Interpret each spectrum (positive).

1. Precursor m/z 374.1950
86.097;77 (C5H12N+) | 112.075;153 (C6H10NO+) | 135.043;999 | 136.046;52 | 149.023;119 (C8H5O3+)
150.126;99 (C10H16N+) | 173.059;62 (C11H9O2+) | 178.122;92 (C11H16NO+ loss of C10H12O4) | 194.153;90 (C12H20NO+ loss of C9H8O4) | 201.054;72 (C12H9O3+ loss of C9H19NO2)
203.069;105 (C12H11O3+ loss of C9H17NO2) | 225.090;113 (C15H13O2+ loss of C6H15NO3) | 253.083;74 | 356.184;346 (C21H26NO4+ loss of H2O)
Interpretation: Tentatively O=C(C=CC=CCCC(O)C(O)c1ccc2c(c1)OCO2)N1CCCCC1 (C21H27NO5, [M+H]+). Class: Benzodioxoles. Confidence 0.54. Retention time: 5.1 min.
Ranked candidates for C21H27NO5 [M+H]+: O=C(C=CC=CCCC(O)C(O)c1ccc2c(c1)OCO2)N1CCCCC1 0.54; other 0.46

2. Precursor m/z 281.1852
86.096;42 (C5H12N+ loss of C10H13NO3) | 112.076;183 (C6H10NO+ loss of C9H15NO2) | 140.106;124 (C8H14NO+ loss of C7H11NO2) | 166.119;34 | 168.101;999 (C9H14NO2+ loss of C6H11NO)
168.138;332 (C10H18NO+ loss of C5H7NO2) | 169.105;94 | 169.139;41 | 194.116;59 (C11H16NO2+ loss of C4H9NO) | 196.095;178 (C10H14NO3+ loss of C5H11N)
196.132;294 (C11H18NO2+ loss of C4H7NO) | 197.135;43 | 199.038;95 | 281.185;42 (precursor)
Interpretation: Ion C15H25N2O3+, likely [M+H]+ of C15H24N2O3; structure open. Confidence 0.86. Retention time: 4.9 min.
Ranked candidates for C15H24N2O3 [M+H]+: CC(=O)C1CCCN1C(=O)CCC(=O)N1CCCCC1 0.10; other 0.90

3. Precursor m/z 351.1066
86.096;52 | 119.048;208 (C8H7O+) | 123.042;40 | 131.048;40 | 135.043;62
147.043;999 (C9H7O2+) | 148.046;84 | 151.038;104 (C8H7O3+) | 152.042;35 | 161.058;48
179.069;83 (C10H11O3+ loss of C7H8O5) | 188.044;57 | 189.052;58 | 349.321;80
Interpretation: Ion C17H19O8+, likely [M+H]+ of C17H18O8; structure open. Class: Cinnamic acids and derivatives. Confidence 0.81. Retention time: 5.2 min.

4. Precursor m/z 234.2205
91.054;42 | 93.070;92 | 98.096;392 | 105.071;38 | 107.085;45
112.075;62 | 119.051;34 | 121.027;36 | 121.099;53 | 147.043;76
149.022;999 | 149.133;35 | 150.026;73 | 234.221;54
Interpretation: Tentative composition C16H28N+. Some main peaks are unassigned, so the spectrum may be mixed. Retention time: 5.0 min.

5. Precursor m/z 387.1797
86.098;34 | 107.048;37 | 112.075;45 | 135.043;191 | 146.072;49
149.021;70 | 151.075;999 (C9H11O2+) | 152.078;129 | 175.040;42 | 175.076;39
177.090;120 (C11H13O2+) | 201.054;88 (C12H9O3+ loss of C10H18O3) | 203.107;31 | 320.140;32
Interpretation: Ion C22H27O6+, likely [M+H]+ of C22H26O6; structure open. Confidence 0.89. Retention time: 5.7 min.

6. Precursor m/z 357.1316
86.097;58 | 112.076;36 | 122.037;36 | 131.048;138 (C9H7O+) | 135.044;999
136.047;64 | 137.059;417 (C8H9O2+) | 149.023;65 (C8H5O3+) | 151.074;152 (C9H11O2+) | 161.059;54 (C10H9O2+ loss of C10H12O4)
173.059;59 (C11H9O2+ loss of C9H12O4) | 201.053;74 (C12H9O3+ loss of C8H12O3) | 288.228;38 | 355.274;38
Interpretation: [M+H]+ of C20H20O6; a weak lead is Haplomyrfolin, COc1cc(CC2COC(=O)C2Cc2ccc3c(c2)OCO3)ccc1O or something close to it. Class: Furanoid lignans. Confidence 0.52. Retention time: 5.7 min.
Ranked candidates for C20H20O6 [M+H]+: Haplomyrfolin, COc1cc(CC2COC(=O)C2Cc2ccc3c(c2)OCO3)ccc1O 0.28; Pluviatolide, COc1cc(CC2C(=O)OCC2Cc2ccc3c(c2)OCO3)ccc1O 0.04; other 0.68

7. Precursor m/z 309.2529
86.096;372 (C5H12N+) | 111.079;70 (C7H11O+ loss of C11H22N2O) | 112.075;134 (C6H10NO+ loss of C12H23NO) | 131.050;50 | 135.044;176
139.074;134 (C8H11O2+ loss of C10H22N2) | 161.059;47 (C10H9O2+ loss of C8H24N2) | 196.169;396 (C12H22NO+ loss of C6H11NO) | 197.171;54 | 224.164;999 (C13H22NO2+ loss of C5H11N)
225.166;101 | 228.065;196 | 264.065;48 | 309.253;506 (precursor)
Interpretation: Tentative composition C18H33N2O2+. Confidence 0.65. Retention time: 5.5 min.

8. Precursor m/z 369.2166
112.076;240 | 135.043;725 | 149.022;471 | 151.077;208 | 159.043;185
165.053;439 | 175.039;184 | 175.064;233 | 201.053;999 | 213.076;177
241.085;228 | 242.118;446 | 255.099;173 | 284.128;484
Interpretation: By mass alone: 112.076 C6H10NO+. Tentative formulas, best first: C22H29N2O3+ (66% of fragment height). Retention time: 5.0 min.

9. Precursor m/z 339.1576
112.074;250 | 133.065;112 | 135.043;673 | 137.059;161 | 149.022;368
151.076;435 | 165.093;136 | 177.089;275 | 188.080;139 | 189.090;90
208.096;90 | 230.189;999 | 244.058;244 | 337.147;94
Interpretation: Tentative composition C21H23O4+. Some main peaks are unassigned, so the spectrum may be mixed. Retention time: 5.3 min.

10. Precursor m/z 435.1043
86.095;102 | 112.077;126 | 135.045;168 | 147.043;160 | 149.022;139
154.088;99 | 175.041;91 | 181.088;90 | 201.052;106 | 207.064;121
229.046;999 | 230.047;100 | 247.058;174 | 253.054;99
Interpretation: By mass alone: 86.095 C5H12N+. Retention time: 5.1 min.

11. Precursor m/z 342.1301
86.096;77 (C5H12N+) | 112.074;126 (C6H10NO+) | 135.043;142 | 149.022;115 (C8H5O3+ loss of C9H16NNaO2) | 151.038;139 (C8H7O3+ loss of C9H14NNaO2)
165.074;69 (C6H13O5+ loss of C11H8NNa) | 177.054;97 (C10H9O3+ loss of C7H12NNaO2) | 185.060;64 | 196.134;153 | 197.058;68 (C13H9O2+ loss of C4H12NNaO3)
201.050;68 (C10H10NaO3+ loss of C7H11NO2) | 258.108;83 (C13H17NNaO3+ loss of C4H4O2) | 324.120;92 (C17H19NNaO4+ loss of H2O) | 342.129;999 (precursor)
Interpretation: Tentative composition C17H21NNaO5+. Confidence 0.57. Retention time: 4.8 min.

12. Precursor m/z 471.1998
95.013;150 (C5H3O2+) | 112.075;160 | 161.059;999 (C10H9O2+) | 205.049;150 (C11H9O4+) | 213.090;167 (C14H13O2+)
253.049;157 (C15H9O4+) | 271.059;148 (C15H11O5+) | 338.138;292 | 366.133;432 | 367.191;135 (C23H27O4+ loss of C3H4O4)
384.142;194 | 425.194;921 (C25H29O6+ loss of CH2O2) | 426.198;258 | 471.200;165 (precursor)
Interpretation: [M+H]+ of C26H30O8, probably Limonin, CC1(C)OC2CC(=O)OCC23C1CC(=O)C1(C)C3CCC2(C)C(c3ccoc3)OC(=O)C3OC321. Confidence 0.83. Retention time: 5.5 min.
Ranked candidates for C26H30O8 [M+H]+: Limonin, CC1(C)OC2CC(=O)OCC23C1CC(=O)C1(C)C3CCC2(C)C(c3ccoc3)OC(=O)C3OC321 0.83; other 0.17

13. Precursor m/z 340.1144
112.074;102 (C6H10NO+) | 115.055;119 | 121.064;244 (C8H9O+) | 123.044;153 (C7H7O2+) | 131.050;155
135.043;989 | 136.046;133 | 143.048;139 (C10H7O+ loss of C7H12NNaO4) | 149.022;172 (C8H5O3+ loss of C9H14NNaO2) | 149.058;99 (C9H9O2+ loss of C8H10NNaO3)
171.042;135 (C9H8NaO2+ loss of C8H11NO3) | 201.054;565 (C12H9O3+ loss of C5H10NNaO2) | 266.209;165 | 340.115;999 (precursor)
Interpretation: Tentatively Piperodione, O=C(CCC(=O)c1ccc2c(c1)OCO2)C(=O)N1CCCCC1 (C17H19NO5, [M+Na]+). This ion alone may not settle the call. Confidence 0.51. Retention time: 5.6 min.

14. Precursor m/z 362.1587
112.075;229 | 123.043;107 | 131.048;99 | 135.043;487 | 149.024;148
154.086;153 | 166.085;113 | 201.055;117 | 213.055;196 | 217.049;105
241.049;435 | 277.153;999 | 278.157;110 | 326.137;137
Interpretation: Tentative composition C19H24NO6+. Retention time: 4.9 min.

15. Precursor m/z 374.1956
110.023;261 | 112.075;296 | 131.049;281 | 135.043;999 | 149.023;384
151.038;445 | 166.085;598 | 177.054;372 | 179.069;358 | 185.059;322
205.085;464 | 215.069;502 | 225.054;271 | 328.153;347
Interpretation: Precursor loses C2H6O to 328.153. Tentative formulas, best first: C21H28NO5+ (96% of fragment height). If C21H28NO5+: main product ions: 328.153 C19H22NO4+, 215.069 C13H11O3+, 205.085 C12H13O3+, 185.059 C12H9O2+, 179.069 C10H11O3+, 177.054 C10H9O3+, 166.085 C9H12NO2+, 151.038 C8H7O3+, 149.023 C8H5O3+, 131.049 C9H7O+. Retention time: 5.7 min.

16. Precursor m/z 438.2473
151.074;999 (C9H11O2+) | 152.079;85 | 165.088;49 | 166.061;49 | 177.091;60 (C11H13O2+)
181.085;651 (C10H13O3+) | 182.090;91 | 201.054;61 (C12H9O3+) | 203.106;53 (C13H15O2+) | 207.101;42 (C12H15O3+)
217.120;72 (C14H17O2+) | 354.180;72 | 370.176;165 (C22H26O5+•) | 385.200;86 (C23H29O5+ loss of 2 H2O + NH3)
Interpretation: Tentatively COc1ccc(CC(CO)C(CO)Cc2cc(OC)c(OC)c(OC)c2)cc1OC (C23H32O7, [M+NH4]+). Confidence 0.66. Retention time: 5.0 min.
Ranked candidates for C23H32O7 [M+NH4]+: COc1ccc(CC(CO)C(CO)Cc2cc(OC)c(OC)c(OC)c2)cc1OC 0.66; other 0.34

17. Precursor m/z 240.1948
69.070;172 (C5H9+ loss of C9H17NO2) | 84.080;143 (C5H10N+ loss of C9H16O2) | 86.096;366 (C5H12N+ loss of C9H14O2) | 93.070;69 (C7H9+ loss of C7H17NO2) | 95.084;95
112.075;898 (C6H10NO+ loss of C8H16O) | 121.101;54 (C9H13+ loss of C5H13NO2) | 127.098;48 | 140.106;196 (C8H14NO+ loss of C6H12O) | 154.123;77 (C9H16NO+ loss of C5H10O)
182.154;193 (C11H20NO+ loss of C3H6O) | 208.169;238 (C13H22NO+ loss of CH4O) | 210.183;62 | 240.195;999 (precursor)
Interpretation: Ion C14H26NO2+, likely [M+H]+ of C14H25NO2; structure open. Confidence 0.82. Retention time: 5.5 min.

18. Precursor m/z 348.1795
112.075;342 (C6H10NO+) | 131.049;413 (C9H7O+) | 135.042;490 | 138.091;352 (C8H12NO+) | 147.043;342 (C9H7O2+)
151.038;999 (C8H7O3+ loss of C11H19NO2) | 161.131;395 (C12H17+ loss of C7H9NO5) | 179.070;782 (C10H11O3+ loss of C9H15NO2) | 187.038;353 (C11H7O3+ loss of C8H19NO2) | 188.045;360 (C11H8O3+•)
189.054;663 (C11H9O3+ loss of C8H17NO2) | 217.048;557 (C12H9O4+ loss of C7H17NO) | 219.173;353 (C15H23O+ loss of C4H3NO4) | 302.138;686 (C17H20NO4+ loss of C2H6O)
Interpretation: Ion C19H26NO5+, likely [M+H]+ of C19H25NO5; structure open. Confidence 0.74. Retention time: 5.3 min.
Ranked candidates for C19H25NO5 [M+H]+: CCOC(c1ccc2c(c1)OCO2)C(O)C=CC(=O)N1CCCCC1 (in silico) 0.13; other 0.87

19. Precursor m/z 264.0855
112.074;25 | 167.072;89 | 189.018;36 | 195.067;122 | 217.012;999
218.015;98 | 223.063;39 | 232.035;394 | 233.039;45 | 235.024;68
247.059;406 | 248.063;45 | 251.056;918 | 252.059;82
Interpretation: Tentatively Isopimpinellin, COc1c2ccoc2c(OC)c2oc(=O)ccc12 (C13H10O5, [M+NH4]+). Some main peaks are unassigned, so the spectrum may be mixed. Retention time: 5.2 min.

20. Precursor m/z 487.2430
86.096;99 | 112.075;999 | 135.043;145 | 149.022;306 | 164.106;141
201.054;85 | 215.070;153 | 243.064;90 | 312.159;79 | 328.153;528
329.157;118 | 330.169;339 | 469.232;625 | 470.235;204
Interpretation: Precursor loses H2O to 469.232. Tentative formulas, best first: C26H35N2O7+ (91% of fragment height). The first would be C26H34N2O7 as [M+H]+. If C26H35N2O7+: assigned ions: 469.232 C26H33N2O6+, 330.169 C19H24NO4+, 328.153 C19H22NO4+, 312.159 C19H22NO3+, 243.064 C14H11O4+, 215.070 C13H11O3+, 201.054 C12H9O3+, 164.106 C10H14NO+, 149.022 C8H5O3+, 112.075 C6H10NO+, 86.096 C5H12N+. Retention time: 5.8 min.

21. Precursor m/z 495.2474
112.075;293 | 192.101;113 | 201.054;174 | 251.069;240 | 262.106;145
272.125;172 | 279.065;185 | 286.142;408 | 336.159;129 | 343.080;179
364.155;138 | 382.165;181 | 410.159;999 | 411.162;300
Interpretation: By mass alone: 112.075 C6H10NO+. Retention time: 5.7 min.

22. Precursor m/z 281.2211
86.097;54 (C5H12N+ loss of C11H17NO2) | 112.076;171 (C6H10NO+ loss of C10H19NO) | 140.105;123 (C8H14NO+ loss of C8H15NO) | 166.118;41 | 168.101;999 (C9H14NO2+ loss of C7H15N)
168.137;718 (C10H18NO+ loss of C6H11NO) | 169.103;73 | 169.140;80 | 194.115;62 | 196.096;191
196.132;612 (C11H18NO2+ loss of C5H11N) | 197.135;68 | 199.040;84 | 281.222;37 (precursor)
Interpretation: Ion C16H29N2O2+, likely [M+H]+ of C16H28N2O2; structure open. Class: Piperidines. Confidence 0.82. Retention time: 4.8 min.
Ranked candidates for C16H28N2O2 [M+H]+: 1,6-di(piperidin-1-yl)hexane-1,6-dione, O=C(CCCCC(=O)N1CCCCC1)N1CCCCC1 0.08; CC1CC(C)CN(C(=O)CCC(=O)N2CCCC2C)C1 0.08; other 0.84

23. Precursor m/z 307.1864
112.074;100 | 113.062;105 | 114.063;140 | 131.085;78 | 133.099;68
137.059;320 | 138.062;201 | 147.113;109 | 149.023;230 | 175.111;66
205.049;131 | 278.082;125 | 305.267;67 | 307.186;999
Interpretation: Unknown. Retention time: 5.7 min.

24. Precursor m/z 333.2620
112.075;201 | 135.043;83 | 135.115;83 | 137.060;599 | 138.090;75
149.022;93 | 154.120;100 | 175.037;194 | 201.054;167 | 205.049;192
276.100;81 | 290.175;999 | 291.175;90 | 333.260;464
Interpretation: Ion formula C18H37O5+; adduct and structure open. This scan alone may not settle the call. Retention time: 5.2 min.

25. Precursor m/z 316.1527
112.076;110 (C6H10NO+) | 131.048;132 (C9H7O+ loss of C9H15NO3) | 135.043;618 | 140.106;892 (C8H14NO+ loss of C10H8O3) | 141.109;89
145.027;97 (C9H5O2+ loss of C9H17NO2) | 149.022;285 (C8H5O3+ loss of C10H17NO) | 168.102;365 (C9H14NO2+ loss of C9H8O2) | 169.063;82 (C12H9O+ loss of C6H13NO3) | 175.038;357 (C10H7O3+ loss of C8H15NO)
201.054;148 (C12H9O3+ loss of C6H13NO) | 217.085;999 (C13H13O3+ loss of C5H9NO) | 218.088;123 | 245.080;357 (C14H13O4+ loss of C4H9N)
Interpretation: Tentative composition C18H22NO4+. Confidence 0.81. Retention time: 5.3 min.

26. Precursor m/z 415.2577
112.075;385 (C6H10NO+) | 122.095;115 | 135.043;160 | 201.053;111 (C12H9O3+) | 256.132;292 (C16H18NO2+ loss of C8H17NO2)
257.140;999 (C16H19NO2+•) | 258.143;195 | 284.127;195 (C17H18NO3+ loss of C7H17NO) | 286.141;199 (C17H20NO3+ loss of C7H15NO) | 302.173;785 (C18H24NO3+ loss of C6H11NO)
303.177;185 | 328.162;88 | 369.217;348 (C22H29N2O3+ loss of C2H6O) | 370.220;108
Interpretation: Tentative composition C24H35N2O4+. Confidence 0.54. Retention time: 4.9 min.

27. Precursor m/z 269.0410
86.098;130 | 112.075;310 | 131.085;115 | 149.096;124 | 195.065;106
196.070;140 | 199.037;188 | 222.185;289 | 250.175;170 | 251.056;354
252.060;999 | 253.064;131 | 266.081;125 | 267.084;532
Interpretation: No confident match or formula. Retention time: 5.2 min.

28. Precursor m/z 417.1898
135.043;38 | 136.051;27 | 146.072;42 | 148.051;43 | 151.075;210 (C9H11O2+)
166.061;44 | 177.090;195 (C11H13O2+) | 181.085;999 (C10H13O3+) | 182.088;109 | 189.091;58 (C12H13O2+)
201.054;26 | 350.149;27 | 358.201;24 | 399.177;30
Interpretation: Tentatively COc1ccc(CC2COC(=O)C2Cc2cc(OC)c(OC)c(OC)c2)cc1OC (C23H28O7, [M+H]+). Class: Furanoid lignans. Confidence 0.52. Retention time: 5.7 min.
Ranked candidates for C23H28O7 [M+H]+: COc1ccc(CC2COC(=O)C2Cc2cc(OC)c(OC)c(OC)c2)cc1OC 0.52; other 0.48

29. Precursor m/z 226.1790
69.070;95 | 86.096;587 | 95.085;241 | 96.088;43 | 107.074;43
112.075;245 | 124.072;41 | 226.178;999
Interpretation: Tentative formulas, best first: C13H24NO2+ (77% of fragment height). The first would be C13H23NO2 as [M+H]+. If C13H24NO2+: main product ions: 112.075 C6H10NO+, 95.085 C7H11+, 86.096 C5H12N+, 69.070 C5H9+. Retention time: 4.9 min.

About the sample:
Source given for the study: food metagenome
Mass spectrometer: maXis
Preparation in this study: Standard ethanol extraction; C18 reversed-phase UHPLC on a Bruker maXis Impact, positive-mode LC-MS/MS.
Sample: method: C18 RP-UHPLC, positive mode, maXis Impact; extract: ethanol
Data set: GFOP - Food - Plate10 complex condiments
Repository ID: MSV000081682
